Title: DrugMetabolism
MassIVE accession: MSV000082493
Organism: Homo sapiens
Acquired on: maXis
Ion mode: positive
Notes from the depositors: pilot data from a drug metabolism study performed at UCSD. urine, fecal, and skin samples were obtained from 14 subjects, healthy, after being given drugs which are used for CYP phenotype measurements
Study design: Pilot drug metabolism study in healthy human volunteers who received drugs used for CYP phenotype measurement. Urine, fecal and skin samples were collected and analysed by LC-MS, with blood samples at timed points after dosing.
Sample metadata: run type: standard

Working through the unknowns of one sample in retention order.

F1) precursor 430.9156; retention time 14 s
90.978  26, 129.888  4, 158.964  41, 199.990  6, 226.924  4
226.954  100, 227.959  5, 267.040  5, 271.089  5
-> Reads as inorganic or metal-containing ion.

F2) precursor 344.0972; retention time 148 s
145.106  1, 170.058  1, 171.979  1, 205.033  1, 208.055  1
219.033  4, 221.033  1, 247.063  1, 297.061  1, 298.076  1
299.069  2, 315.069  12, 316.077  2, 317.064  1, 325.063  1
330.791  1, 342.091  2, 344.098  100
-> C18H16ClFN3O+; most likely C18H15ClFN3O as [M+H]+. No structure assigned. This scan alone may not settle the call.
Assigned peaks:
  m/z 344.098 C18H16ClFN3O+ precursor
  m/z 315.069 C17H13ClFN2O+ loss of CH3N
  m/z 247.063 C13H12ClN2O+ loss of C5H4FN
  m/z 219.033 C11H8ClN2O+ loss of C7H8FN
  m/z 208.055 C14H7FN+ loss of C4H9ClN2O
  m/z 170.058 C11H8NO+ loss of C7H8ClFN2
Ranked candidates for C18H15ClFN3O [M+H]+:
  28% Cc1ncc(CN)n1-c1ccc(Cl)cc1C(=O)c1ccccc1F
  72% other

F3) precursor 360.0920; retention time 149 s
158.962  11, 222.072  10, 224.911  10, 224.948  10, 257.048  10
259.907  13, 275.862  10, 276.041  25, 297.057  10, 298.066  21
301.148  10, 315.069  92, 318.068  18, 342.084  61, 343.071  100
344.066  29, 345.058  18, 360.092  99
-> Tentative formulas, best first: C18H13F3N3O2+ 0.38. Mass differences fit CH3NO to 315.069.

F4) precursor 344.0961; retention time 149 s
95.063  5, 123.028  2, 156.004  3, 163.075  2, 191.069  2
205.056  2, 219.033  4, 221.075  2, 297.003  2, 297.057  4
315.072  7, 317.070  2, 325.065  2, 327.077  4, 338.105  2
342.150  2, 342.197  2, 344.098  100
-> C18H16ClFN3O+; most likely C18H15ClFN3O as [M+H]+. No structure assigned.

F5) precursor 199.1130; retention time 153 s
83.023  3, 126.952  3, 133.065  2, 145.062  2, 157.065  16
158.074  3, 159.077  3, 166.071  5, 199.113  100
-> Ion formula probably C14H15O+. May be an in-source fragment.

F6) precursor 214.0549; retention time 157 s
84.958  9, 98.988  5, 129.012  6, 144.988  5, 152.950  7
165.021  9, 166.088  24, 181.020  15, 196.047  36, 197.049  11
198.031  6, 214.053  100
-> Composition C9H12NO3S+; not identified further. This scan alone may not settle the call.

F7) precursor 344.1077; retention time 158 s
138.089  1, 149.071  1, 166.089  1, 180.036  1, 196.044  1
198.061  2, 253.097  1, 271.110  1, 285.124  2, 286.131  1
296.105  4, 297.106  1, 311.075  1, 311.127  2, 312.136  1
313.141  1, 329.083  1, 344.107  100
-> Ion formula probably C17H18N3O3S+.

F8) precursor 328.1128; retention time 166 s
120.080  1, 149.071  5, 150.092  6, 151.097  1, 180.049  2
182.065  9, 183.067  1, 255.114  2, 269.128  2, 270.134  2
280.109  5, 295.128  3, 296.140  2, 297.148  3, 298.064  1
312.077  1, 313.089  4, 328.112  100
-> Ion formula probably C17H18N3O2S+.
Assigned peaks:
  m/z 328.112 C17H18N3O2S+ precursor
  m/z 312.077 C16H14N3O2S+ loss of CH4
  m/z 298.064 C15H12N3O2S+ loss of C2H6
  m/z 296.140 C17H18N3O2+ loss of S
  m/z 269.128 C16H17N2O2+ loss of CHNS
  m/z 255.114 C15H15N2O2+ loss of C2H3NS
  m/z 150.092 C9H12NO+ loss of C8H6N2OS
  m/z 149.071 C8H9N2O+ loss of C9H9NOS
  m/z 120.080 C8H10N+

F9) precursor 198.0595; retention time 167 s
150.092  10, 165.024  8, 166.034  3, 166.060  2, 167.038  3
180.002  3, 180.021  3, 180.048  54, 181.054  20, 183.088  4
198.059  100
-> C9H12NO2S+; most likely C9H11NO2S as [M+H]+. No structure assigned.
Assigned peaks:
  m/z 198.059 C9H12NO2S+ precursor
  m/z 180.048 C9H10NOS+ loss of H2O
  m/z 150.092 C9H12NO+ loss of OS

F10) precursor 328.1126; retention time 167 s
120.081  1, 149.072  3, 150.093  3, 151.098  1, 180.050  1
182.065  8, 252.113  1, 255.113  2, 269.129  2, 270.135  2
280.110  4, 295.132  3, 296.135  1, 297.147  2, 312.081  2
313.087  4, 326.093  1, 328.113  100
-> Ion formula probably C17H18N3O2S+.

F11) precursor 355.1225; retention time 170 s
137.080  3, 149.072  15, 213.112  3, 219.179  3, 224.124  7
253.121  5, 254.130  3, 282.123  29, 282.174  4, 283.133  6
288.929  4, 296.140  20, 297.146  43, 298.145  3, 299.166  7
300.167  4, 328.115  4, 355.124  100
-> Ion formula probably C18H19N4O2S+.
Assigned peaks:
  m/z 355.124 C18H19N4O2S+ precursor
  m/z 296.140 C17H18N3O2+ loss of CHNS
  m/z 282.123 C16H16N3O2+ loss of C2H3NS
  m/z 254.130 C15H16N3O+ loss of C3H3NOS
  m/z 213.112 C12H13N4+ loss of C6H6O2S
  m/z 149.072 C8H9N2O+

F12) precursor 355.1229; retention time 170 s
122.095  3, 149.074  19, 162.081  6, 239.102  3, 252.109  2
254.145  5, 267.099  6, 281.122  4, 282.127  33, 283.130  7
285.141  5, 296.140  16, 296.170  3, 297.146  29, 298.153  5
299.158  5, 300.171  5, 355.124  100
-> Reads as metal adduct ion.

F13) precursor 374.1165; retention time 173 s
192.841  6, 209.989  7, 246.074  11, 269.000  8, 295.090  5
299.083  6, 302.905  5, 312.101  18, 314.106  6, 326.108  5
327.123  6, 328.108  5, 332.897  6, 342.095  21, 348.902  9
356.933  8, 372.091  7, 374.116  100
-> Mass differences fit CH2O2 to 328.108, C2H5NO2 to 299.083.

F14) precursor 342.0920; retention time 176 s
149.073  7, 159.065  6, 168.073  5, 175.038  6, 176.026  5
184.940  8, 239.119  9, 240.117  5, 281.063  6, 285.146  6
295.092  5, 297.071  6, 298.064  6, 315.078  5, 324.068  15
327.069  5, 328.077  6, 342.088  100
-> Mass differences fit HCN to 315.078, CH3NO to 297.071.

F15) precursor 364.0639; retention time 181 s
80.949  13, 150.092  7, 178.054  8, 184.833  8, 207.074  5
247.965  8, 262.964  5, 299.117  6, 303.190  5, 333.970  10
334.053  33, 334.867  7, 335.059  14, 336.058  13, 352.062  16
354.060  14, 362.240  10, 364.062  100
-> Ion formula probably C18H13ClFN3NaO+. This ion alone may not settle the call.

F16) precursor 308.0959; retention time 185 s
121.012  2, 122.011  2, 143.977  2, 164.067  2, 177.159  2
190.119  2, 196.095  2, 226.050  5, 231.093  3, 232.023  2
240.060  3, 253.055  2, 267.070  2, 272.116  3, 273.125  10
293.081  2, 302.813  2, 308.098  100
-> Ion formula probably C15H16ClFN3O+.
Assigned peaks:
  m/z 308.098 C15H16ClFN3O+ precursor
  m/z 272.116 C15H15FN3O+ loss of HCl
  m/z 267.070 C13H13ClFN2O+ loss of C2H3N
  m/z 253.055 C12H11ClFN2O+ loss of C3H5N

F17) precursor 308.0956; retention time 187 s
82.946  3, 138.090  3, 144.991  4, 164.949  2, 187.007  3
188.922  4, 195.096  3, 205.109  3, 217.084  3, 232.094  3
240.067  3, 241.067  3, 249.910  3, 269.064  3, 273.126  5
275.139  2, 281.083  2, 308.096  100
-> Ion formula probably C18H15ClN3+. This scan alone may not settle the call.

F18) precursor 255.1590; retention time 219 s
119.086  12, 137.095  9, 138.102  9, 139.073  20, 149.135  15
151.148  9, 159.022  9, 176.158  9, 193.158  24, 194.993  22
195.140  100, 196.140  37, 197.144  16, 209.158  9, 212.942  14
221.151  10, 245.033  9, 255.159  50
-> Composition C14H23O4+; not identified further. This scan alone may not settle the call. Some main peaks are unassigned, so the spectrum may be mixed.

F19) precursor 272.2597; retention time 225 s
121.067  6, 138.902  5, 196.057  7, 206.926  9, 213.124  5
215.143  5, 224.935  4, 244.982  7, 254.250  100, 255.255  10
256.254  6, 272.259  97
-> Composition C16H34NO2+; not identified further. This scan alone may not settle the call.

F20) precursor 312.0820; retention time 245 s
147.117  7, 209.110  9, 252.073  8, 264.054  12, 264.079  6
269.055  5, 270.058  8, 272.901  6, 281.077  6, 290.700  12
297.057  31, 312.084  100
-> Mass differences fit CH4S to 264.079.

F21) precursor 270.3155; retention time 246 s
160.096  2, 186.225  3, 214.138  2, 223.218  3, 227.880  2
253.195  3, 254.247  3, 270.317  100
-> Ion formula probably C18H40N+.

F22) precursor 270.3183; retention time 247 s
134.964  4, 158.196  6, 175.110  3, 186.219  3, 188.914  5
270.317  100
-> Composition C18H40N+; not identified further. This scan alone may not settle the call.

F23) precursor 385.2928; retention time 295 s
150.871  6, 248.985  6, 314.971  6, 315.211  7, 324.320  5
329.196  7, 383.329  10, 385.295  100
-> Composition C20H42NaO5+; not identified further. This ion alone may not settle the call.

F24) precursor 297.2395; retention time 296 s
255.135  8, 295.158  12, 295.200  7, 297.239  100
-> Ion formula probably C18H33O3+. This scan alone may not settle the call.

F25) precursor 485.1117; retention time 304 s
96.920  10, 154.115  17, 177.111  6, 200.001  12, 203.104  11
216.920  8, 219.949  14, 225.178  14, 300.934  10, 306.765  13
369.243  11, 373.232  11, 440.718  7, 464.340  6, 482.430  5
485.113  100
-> Ion formula probably C23H21F3N2NaO3S+. This ion alone may not settle the call.
